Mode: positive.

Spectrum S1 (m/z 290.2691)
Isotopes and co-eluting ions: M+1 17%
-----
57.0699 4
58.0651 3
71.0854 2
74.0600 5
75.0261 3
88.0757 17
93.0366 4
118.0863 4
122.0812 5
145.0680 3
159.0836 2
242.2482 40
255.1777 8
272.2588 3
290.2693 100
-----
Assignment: Best ion formula, uncertain: C16H36NO3+. (p = 0.85). Eluted at 435 s. CE 35.
Assigned peaks: 57.0699 C4H9+; 58.0651 C3H8N+; 71.0854 C5H11+; 74.0600 C3H8NO+; 88.0757 C4H10NO+; 118.0863 C5H12NO2+; 122.0812 C4H12NO3+; 242.2482 C15H32NO+ loss of CH4O2; 272.2588 C16H34NO2+ loss of H2O; 290.2693 precursor

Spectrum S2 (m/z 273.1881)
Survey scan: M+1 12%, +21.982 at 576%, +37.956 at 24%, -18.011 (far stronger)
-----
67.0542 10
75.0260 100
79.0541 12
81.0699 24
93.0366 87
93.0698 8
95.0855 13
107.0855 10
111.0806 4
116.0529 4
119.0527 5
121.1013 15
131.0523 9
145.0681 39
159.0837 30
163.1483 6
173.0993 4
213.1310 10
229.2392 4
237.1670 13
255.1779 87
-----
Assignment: Precursor loses H2O to 255.1779, 2 H2O to 237.1670. Tentative formulas, best first: C15H29O2S+ (98% of fragment height). Assuming C15H29O2S+: main product ions: 255.1779 C15H27OS+, 237.1670 C15H25S+, 213.1310 C12H21OS+, 173.0993 C9H17OS+, 163.1483 C12H19+, 159.0837 C8H15OS+, 145.0681 C7H13OS+, 131.0523 C6H11OS+, 121.1013 C9H13+, 119.0527 C5H11OS+, 111.0806 C7H11O+, 107.0855 C8H11+, 95.0855 C7H11+, 93.0698 C7H9+, 93.0366 C3H9OS+, 81.0699 C6H9+, 79.0541 C6H7+, 75.0260 C3H7S+, 67.0542 C5H7+. Eluted at 447 s. CE 35.

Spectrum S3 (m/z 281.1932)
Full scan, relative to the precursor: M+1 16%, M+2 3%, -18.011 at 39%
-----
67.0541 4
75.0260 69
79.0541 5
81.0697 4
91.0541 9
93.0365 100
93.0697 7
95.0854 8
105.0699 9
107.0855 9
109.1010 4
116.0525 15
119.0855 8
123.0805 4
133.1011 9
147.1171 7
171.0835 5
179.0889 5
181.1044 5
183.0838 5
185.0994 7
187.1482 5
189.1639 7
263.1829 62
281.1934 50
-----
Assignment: Precursor loses H2O to 263.1829. Tentative formulas, best first: C17H29OS+ (95% of fragment height). Assuming C17H29OS+: main product ions: 263.1829 C17H27S+, 189.1639 C14H21+, 187.1482 C14H19+, 185.0994 C10H17OS+, 183.0838 C10H15OS+, 181.1044 C11H17S+, 179.0889 C11H15S+, 171.0835 C9H15OS+, 147.1171 C11H15+, 133.1011 C10H13+, 123.0805 C8H11O+, 119.0855 C9H11+, 109.1010 C8H13+, 107.0855 C8H11+, 105.0699 C8H9+, 95.0854 C7H11+, 93.0697 C7H9+, 93.0365 C3H9OS+, 91.0541 C7H7+, 81.0697 C6H9+, 79.0541 C6H7+, 75.0260 C3H7S+, 67.0541 C5H7+. Eluted at 449 s. CE 35.

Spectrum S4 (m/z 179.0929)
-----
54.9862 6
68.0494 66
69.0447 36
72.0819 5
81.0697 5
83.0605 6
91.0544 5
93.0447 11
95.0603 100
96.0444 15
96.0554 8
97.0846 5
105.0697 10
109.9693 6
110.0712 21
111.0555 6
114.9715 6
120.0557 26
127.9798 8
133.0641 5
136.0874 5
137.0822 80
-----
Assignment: C8H11N4O+; most likely C8H10N4O as [M+H]+. No structure assigned. (p = 0.82). Eluted at 458 s. CE 35.
Assigned peaks: 68.0494 C4H6N+; 69.0447 C3H5N2+; 81.0697 C6H9+ loss of C2H2N4O; 83.0605 C4H7N2+ loss of C4H4N2O; 93.0447 C5H5N2+ loss of C3H6N2O; 95.0603 C5H7N2+ loss of C3H4N2O; 96.0444 C5H6NO+ loss of C3H5N3; 96.0554 C4H6N3+ loss of C4H5NO; 110.0712 C5H8N3+ loss of C3H3NO; 111.0555 C5H7N2O+ loss of C3H4N2; 120.0557 C6H6N3+ loss of C2H5NO; 136.0874 C7H10N3+ loss of HNCO; 137.0822 C6H9N4+ loss of C2H2O

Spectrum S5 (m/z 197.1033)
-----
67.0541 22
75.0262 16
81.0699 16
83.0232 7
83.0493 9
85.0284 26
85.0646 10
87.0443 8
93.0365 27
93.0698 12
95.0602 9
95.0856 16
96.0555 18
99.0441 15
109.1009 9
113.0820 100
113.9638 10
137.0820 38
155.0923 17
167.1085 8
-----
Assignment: C8H13N4O2+; most likely C8H12N4O2 as [M+H]+. No structure assigned. (p = 0.74). Eluted at 458 s. CE 35.
Assigned peaks: 67.0541 C5H7+; 81.0699 C6H9+; 83.0232 C3H3N2O+; 83.0493 C5H7O+; 85.0284 C4H5O2+; 85.0646 C5H9O+; 87.0443 C4H7O2+; 95.0602 C5H7N2+; 96.0555 C4H6N3+; 99.0441 C5H7O2+ loss of C3H6N4; 113.0820 C4H9N4+ loss of C4H4O2; 137.0820 C6H9N4+ loss of C2H4O2; 155.0923 C6H11N4O+ loss of C2H2O

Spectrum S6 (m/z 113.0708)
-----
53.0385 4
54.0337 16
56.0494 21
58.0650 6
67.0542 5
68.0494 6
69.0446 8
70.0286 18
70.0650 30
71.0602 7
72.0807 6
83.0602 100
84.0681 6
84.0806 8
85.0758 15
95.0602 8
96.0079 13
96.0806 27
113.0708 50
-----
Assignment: C5H9N2O+; most likely C5H8N2O as [M+H]+. No structure assigned. (p = 0.75) The spectrum may be mixed. Eluted at 467 s. CE 35.
Assigned peaks: 53.0385 C4H5+ loss of CH4N2O; 54.0337 C3H4N+ loss of C2H5NO; 56.0494 C3H6N+ loss of C2H3NO; 58.0650 C3H8N+ loss of C2HNO; 68.0494 C4H6N+ loss of CH3NO; 69.0446 C3H5N2+ loss of C2H4O; 70.0286 C3H4NO+ loss of C2H5N; 70.0650 C4H8N+ loss of HNCO; 71.0602 C3H7N2+ loss of C2H2O; 83.0602 C4H7N2+ loss of CH2O; 85.0758 C4H9N2+ loss of CO; 95.0602 C5H7N2+ loss of H2O; 113.0708 precursor

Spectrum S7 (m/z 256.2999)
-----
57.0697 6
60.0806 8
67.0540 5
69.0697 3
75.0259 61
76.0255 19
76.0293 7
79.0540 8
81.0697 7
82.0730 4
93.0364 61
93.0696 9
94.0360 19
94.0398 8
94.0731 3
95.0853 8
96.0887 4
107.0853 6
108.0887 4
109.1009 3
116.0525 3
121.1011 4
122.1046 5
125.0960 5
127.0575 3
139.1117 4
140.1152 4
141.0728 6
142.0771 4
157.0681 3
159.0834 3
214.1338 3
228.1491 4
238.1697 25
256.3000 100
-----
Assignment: Small ions: 60.0806 C3H10N+, 57.0697 C4H9+. The spectrum may be mixed. Eluted at 478 s. CE 35.

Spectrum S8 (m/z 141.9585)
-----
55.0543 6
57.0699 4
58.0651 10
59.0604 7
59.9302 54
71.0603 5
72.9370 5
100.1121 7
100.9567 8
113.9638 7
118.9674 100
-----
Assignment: Reads as inorganic or metal-containing ion. (p = 0.80). Eluted at 504 s. CE 35.

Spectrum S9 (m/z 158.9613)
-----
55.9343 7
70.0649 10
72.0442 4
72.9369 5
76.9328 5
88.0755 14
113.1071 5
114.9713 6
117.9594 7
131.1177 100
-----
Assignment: Likely iron adduct ion: FeC3H5NO3+. This scan alone may not settle the call. (p = 0.95). Eluted at 505 s. CE 35.

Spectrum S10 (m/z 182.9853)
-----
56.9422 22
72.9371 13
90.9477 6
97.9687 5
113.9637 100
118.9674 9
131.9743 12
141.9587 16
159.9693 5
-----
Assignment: Reads as inorganic or metal-containing ion. (p = 0.80). Eluted at 508 s. CE 35.

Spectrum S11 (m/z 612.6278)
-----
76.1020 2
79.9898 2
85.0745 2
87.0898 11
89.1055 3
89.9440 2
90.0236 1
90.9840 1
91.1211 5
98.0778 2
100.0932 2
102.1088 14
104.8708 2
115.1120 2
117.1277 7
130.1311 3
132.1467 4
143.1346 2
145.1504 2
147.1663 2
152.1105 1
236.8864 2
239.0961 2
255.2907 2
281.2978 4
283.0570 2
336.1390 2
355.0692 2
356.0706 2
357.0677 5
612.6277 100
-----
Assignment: Small ions: 117.1277 C7H17O+, 115.1120 C7H15O+. Eluted at 515 s. CE 35.

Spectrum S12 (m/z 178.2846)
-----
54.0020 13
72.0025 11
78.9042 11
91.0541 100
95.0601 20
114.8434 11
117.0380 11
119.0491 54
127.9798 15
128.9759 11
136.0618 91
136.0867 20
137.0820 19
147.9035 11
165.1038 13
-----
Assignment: Unassigned. The spectrum may be mixed. Eluted at 537 s. CE 35.

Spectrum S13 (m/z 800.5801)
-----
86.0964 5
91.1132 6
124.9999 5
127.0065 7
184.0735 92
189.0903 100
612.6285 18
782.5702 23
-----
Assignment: C44H83NO9P+; most likely C44H82NO9P as [M+H]+. No structure assigned. Likely class: Glycerophospholipids. (p = 0.81) The spectrum may be mixed. Eluted at 537 s. CE 35.
Assigned peaks: 86.0964 C5H12N+; 124.9999 C2H6O4P+; 184.0735 C5H15NO4P+; 189.0903 C12H13O2+; 782.5702 C44H81NO8P+ loss of H2O

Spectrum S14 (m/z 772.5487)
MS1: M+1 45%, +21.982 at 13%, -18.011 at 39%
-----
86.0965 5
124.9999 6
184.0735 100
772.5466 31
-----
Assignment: Probably PC 34:3;O, C42H78NO9P, as [M+H]+. (p = 0.87). Eluted at 540 s. CE 35.
Assigned peaks: 86.0965 C5H12N+; 124.9999 C2H6O4P+; 184.0735 C5H15NO4P+; 772.5466 precursor

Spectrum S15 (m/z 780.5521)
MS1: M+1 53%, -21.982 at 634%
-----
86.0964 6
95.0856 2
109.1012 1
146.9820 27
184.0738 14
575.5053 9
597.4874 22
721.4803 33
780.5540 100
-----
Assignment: Ion formula C42H80NNaO8P+; adduct and structure open. Likely class: Glycerophospholipids. (p = 0.99). Eluted at 556 s. CE 35.
Assigned peaks: 86.0964 C5H12N+; 95.0856 C7H11+; 109.1012 C8H13+; 146.9820 C2H5NaO4P+; 597.4874 C39H65O4+; 780.5540 precursor

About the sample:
Sample origin: Homo sapiens
MS platform: Thermo Orbitrap Fusion Lumos Tribrid
Clinical group: leukemia
Material: pre-infusion CD19 CAR-T cells
Method: reversed-phase positive mode
This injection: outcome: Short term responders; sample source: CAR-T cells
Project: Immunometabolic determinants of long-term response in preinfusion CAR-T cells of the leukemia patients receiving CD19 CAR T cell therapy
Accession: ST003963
